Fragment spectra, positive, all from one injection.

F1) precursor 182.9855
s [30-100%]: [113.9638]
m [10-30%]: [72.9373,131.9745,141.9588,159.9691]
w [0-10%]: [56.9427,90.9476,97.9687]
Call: Reads as inorganic or metal-containing ion. tR 2.7 min.

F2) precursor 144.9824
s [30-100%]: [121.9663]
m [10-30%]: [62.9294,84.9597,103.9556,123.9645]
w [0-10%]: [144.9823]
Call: Reads as inorganic or metal-containing ion. tR 2.4 min.

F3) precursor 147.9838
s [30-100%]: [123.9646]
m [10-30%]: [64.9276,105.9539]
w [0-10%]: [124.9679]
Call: Reads as inorganic or metal-containing ion. tR 3.1 min.

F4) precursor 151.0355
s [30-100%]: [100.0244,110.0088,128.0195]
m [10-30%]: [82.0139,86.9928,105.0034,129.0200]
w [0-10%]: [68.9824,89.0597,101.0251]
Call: Reads as magnesium adduct ion (MgC5H7N2O2+). tR 2.6 min.

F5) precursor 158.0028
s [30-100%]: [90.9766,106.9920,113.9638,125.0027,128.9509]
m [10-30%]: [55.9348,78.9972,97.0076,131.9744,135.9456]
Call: No formula scored well. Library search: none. tR 3.2 min.

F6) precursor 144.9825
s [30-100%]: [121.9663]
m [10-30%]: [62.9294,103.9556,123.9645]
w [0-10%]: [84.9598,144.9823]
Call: Reads as inorganic or metal-containing ion. tR 2.8 min.

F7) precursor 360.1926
s [30-100%]: [70.0654 [C4H8N+],86.0965 [C5H12N+],120.0810 [C8H10N+],213.1236 [C10H17N2O3+],217.1336 [C13H17N2O+],245.1288 [C14H17N2O2+]]
m [10-30%]: [72.0810 [C4H10N+],116.0708 [C5H10NO2+],129.1024 [C6H13N2O+],189.1239 [C8H17N2O3+]]
Call: [M+H]+ of C19H25N3O4; a weak lead is Phe-Pro-Pro, NC(Cc1ccccc1)C(=O)N1CCCC1C(=O)N1CCCC1C(=O)O or something close to it. tR 2.4 min.
Ranked candidates for C19H25N3O4 [M+H]+: 0.69 Phe-Pro-Pro, NC(Cc1ccccc1)C(=O)N1CCCC1C(=O)N1CCCC1C(=O)O | 0.31 other

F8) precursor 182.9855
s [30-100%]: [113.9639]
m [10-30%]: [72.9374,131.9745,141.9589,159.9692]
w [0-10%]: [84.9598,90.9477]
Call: Reads as inorganic or metal-containing ion. tR 2.5 min.

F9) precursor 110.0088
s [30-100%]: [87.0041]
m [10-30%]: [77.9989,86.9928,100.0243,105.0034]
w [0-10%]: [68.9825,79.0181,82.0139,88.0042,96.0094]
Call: Reads as magnesium adduct ion (MgC3H4NO2+). tR 3.0 min.

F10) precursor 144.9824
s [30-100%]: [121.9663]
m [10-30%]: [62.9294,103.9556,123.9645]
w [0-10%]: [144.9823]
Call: Reads as inorganic or metal-containing ion. tR 3.3 min.

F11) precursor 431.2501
s [30-100%]: [70.0654 [C4H8N+],72.0810 [C4H10N+],86.0965 [C5H12N+],120.0809 [C8H10N+],129.1024 [C6H13N2O+]]
m [10-30%]: [84.0808 [C5H10N+],132.1022 [C6H14NO2+],173.0924 [C7H13N2O3+],201.0871 [C8H13N2O4+],201.1238 [C9H17N2O3+]]
Call: [M+H]+ of C19H34N4O7; a weak lead is CCC(C)C(N)C(=O)NC(C)C(=O)NC(C(=O)NC(CCC(=O)O)C(=O)O)C(C)C or something close to it. tR 2.4 min.

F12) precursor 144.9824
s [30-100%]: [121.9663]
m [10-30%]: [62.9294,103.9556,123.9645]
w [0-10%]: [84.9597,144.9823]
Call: Reads as inorganic or metal-containing ion. tR 3.0 min.

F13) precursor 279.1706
s [30-100%]: [88.0215,120.0809 [C8H10N+],166.0863 [C9H12NO2+]]
m [10-30%]: [86.0965 [C5H12N+],235.0898]
w [0-10%]: [121.0844,132.0810 [C9H10N+],149.0237 [C8H5O3+],216.9509,279.1707 [C15H23N2O3+ (precursor)]]
Call: Ion C15H23N2O3+, likely [M+H]+ of C15H22N2O3; structure open. Likely class: Carboxylic acids and derivatives. tR 2.4 min.
Ranked candidates for C15H22N2O3 [M+H]+: 0.07 H-Leu-Phe-OH, CC(C)CC(N)C(=O)NC(Cc1ccccc1)C(=O)O | 0.04 H-Ile-Phe, CCC(C)C(N)C(=O)NC(Cc1ccccc1)C(=O)O | 0.04 2-(2-aminohexanoylamino)-3-phenylpropanoic acid, CCCCC(N)C(=O)NC(Cc1ccccc1)C(=O)O | 0.03 2-(6-aminohexanoylamino)-3-phenylpropanoic acid, NCCCCCC(=O)NC(Cc1ccccc1)C(=O)O (in silico) | 0.82 other

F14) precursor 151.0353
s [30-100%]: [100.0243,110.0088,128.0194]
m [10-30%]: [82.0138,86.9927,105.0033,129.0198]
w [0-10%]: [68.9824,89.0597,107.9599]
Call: Reads as magnesium adduct ion (MgC5H7N2O2+). tR 3.4 min.

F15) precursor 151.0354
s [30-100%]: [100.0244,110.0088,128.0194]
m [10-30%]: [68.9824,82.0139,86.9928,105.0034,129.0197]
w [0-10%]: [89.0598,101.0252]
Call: Reads as magnesium adduct ion (MgC5H7N2O2+). tR 2.9 min.

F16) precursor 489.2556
s [30-100%]: [70.0654 [C4H8N+],72.0810 [C4H10N+],84.0808 [C5H10N+],86.0965 [C5H12N+],129.1024 [C6H13N2O+],201.1237 [C9H17N2O3+],243.1338 [C11H19N2O4+]]
m [10-30%]: [84.0445 [C4H6NO+],132.1021 [C6H14NO2+],229.1180 [C10H17N2O4+]]
Call: Ion C21H37N4O9+, likely [M+H]+ of C21H36N4O9; structure open. A better scan would help confirm this. tR 2.3 min.

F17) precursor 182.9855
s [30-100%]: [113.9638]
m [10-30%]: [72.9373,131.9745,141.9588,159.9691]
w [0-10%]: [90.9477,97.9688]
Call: Reads as inorganic or metal-containing ion. tR 2.3 min.

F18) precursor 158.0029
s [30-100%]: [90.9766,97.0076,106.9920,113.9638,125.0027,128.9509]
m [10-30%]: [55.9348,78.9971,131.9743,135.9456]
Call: No formula scored well. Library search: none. tR 3.4 min.

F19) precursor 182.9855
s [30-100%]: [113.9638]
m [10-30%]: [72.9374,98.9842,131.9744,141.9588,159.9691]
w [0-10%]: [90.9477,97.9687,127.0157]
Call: Reads as inorganic or metal-containing ion. tR 3.1 min.

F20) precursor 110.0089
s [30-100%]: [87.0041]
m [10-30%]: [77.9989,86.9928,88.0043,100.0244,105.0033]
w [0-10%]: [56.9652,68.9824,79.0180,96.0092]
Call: Reads as magnesium adduct ion (MgC3H4NO2+). tR 2.7 min.

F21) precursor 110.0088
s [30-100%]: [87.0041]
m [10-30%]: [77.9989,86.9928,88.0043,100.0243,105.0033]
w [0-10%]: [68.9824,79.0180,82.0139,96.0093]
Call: Reads as magnesium adduct ion (MgC3H4NO2+). tR 3.2 min.

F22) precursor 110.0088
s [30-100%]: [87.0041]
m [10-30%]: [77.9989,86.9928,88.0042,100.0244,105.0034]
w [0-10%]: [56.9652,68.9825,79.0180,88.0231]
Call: Reads as magnesium adduct ion (MgC3H4NO2+). tR 3.4 min.

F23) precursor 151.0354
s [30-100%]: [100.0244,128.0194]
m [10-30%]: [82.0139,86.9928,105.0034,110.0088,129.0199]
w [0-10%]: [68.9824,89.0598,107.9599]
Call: Reads as magnesium adduct ion (MgC5H7N2O2+). tR 2.2 min.

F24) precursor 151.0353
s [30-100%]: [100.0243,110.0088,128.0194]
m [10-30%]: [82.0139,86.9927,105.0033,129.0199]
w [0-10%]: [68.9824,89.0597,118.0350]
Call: Reads as magnesium adduct ion (MgC5H7N2O2+). tR 3.3 min.

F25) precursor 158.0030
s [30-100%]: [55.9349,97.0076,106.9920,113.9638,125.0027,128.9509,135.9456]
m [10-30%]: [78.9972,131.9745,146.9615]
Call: Reads as iron adduct ion (FeC5H10O2+). A better scan would help confirm this. tR 2.2 min.

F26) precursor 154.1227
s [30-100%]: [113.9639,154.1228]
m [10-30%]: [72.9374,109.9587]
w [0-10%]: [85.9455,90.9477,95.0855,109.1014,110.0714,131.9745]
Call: Reads as inorganic or metal-containing ion. tR 3.4 min.

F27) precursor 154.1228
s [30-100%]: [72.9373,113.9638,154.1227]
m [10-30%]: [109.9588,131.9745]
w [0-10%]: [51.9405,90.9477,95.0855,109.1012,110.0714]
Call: Reads as inorganic or metal-containing ion. tR 2.7 min.

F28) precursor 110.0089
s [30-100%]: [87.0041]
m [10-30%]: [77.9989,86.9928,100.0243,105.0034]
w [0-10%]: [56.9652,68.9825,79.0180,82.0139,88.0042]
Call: Reads as magnesium adduct ion (MgC3H4NO2+). tR 2.5 min.

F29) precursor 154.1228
s [30-100%]: [72.0810 [C4H10N+],113.9638,154.1228 [C9H16NO+ (precursor)]]
m [10-30%]: [57.0703 [C4H9+],72.9374]
w [0-10%]: [95.0855 [C7H11+],109.1013 [C8H13+],109.9589,131.9745]
Call: Ion C9H16NO+, likely [M+H]+ of C9H15NO; structure open. tR 3.2 min.

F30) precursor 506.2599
s [30-100%]: [86.0965 [C5H12N+],506.2597 [C22H37N5NaO7+ (precursor)]]
m [10-30%]: [120.0808 [C8H10N+],201.1242,229.1187 [C10H17N2O4+],279.1709 [C15H23N2O3+]]
w [0-10%]: [70.0654 [C4H8N+],159.0918 [C10H11N2+],166.0864 [C9H12NO2+],333.1537 [C14H22N4NaO4+]]
Call: Tentative composition C22H37N5NaO7+. Another ion of the same compound would help confirm this. tR 3.1 min.

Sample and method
Sample origin: Homo sapiens
Acquired on: Q Exactive
Preparation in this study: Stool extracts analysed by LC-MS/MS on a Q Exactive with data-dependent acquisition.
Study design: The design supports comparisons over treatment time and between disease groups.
This injection: material: feces; clinical group: Crohn's disease; time: week 6
Dataset: Untargeted Metabolomics Samples UCSD
Tags: untargeted metabolomics, LCMS
Repository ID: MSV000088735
